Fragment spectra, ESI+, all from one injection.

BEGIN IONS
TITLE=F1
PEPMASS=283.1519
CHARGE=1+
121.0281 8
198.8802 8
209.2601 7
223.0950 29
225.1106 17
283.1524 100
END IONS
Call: Best ion formula, uncertain: C13H24NaO5+. A better scan would help confirm this. tR 59 s.
Assigned peaks: 283.1524: C13H24NaO5+ precursor; 225.1106: C10H18NaO4+ (loss of C3H6O); 223.0950: C10H16NaO4+ (loss of C3H8O); 121.0281: C7H5O2+ (loss of C6H19NaO3)

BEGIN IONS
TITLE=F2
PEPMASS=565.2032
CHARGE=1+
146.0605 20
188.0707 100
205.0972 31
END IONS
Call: Formula candidates: C26H33N2O12+ 0.59. Under C26H33N2O12+: main product ions: 205.0972 C11H13N2O2+, 188.0707 C11H10NO2+, 146.0605 C9H8NO+. tR 59 s.

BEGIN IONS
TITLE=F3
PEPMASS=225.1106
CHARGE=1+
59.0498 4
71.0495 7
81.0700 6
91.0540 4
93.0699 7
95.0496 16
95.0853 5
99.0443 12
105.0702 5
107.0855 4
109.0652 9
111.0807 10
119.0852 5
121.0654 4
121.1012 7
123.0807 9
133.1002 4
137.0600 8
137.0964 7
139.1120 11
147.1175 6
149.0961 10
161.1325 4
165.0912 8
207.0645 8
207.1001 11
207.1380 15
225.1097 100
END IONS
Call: Losses from the precursor: H2O to 207.1001. Small ions: 165.0912 C10H13O2+, 149.0961 C10H13O+, 139.1120 C9H15O+, 137.0964 C9H13O+, 137.0600 C8H9O2+, 123.0807 C8H11O+, 121.1012 C9H13+, 111.0807 C7H11O+, 109.0652 C7H9O+, 107.0855 C8H11+, 105.0702 C8H9+, 99.0443 C5H7O2+, 95.0853 C7H11+, 95.0496 C6H7O+, 93.0699 C7H9+, 91.0540 C7H7+, 81.0700 C6H9+, 71.0495 C4H7O+. Commonly read as 91.0540 (benzyl or tropylium), though other structures fit. tR 61 s.

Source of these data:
Species: Homo sapiens
MS platform: Q Exactive
Material: skin swab
Dataset: Pharm vs Control Skin study
MassIVE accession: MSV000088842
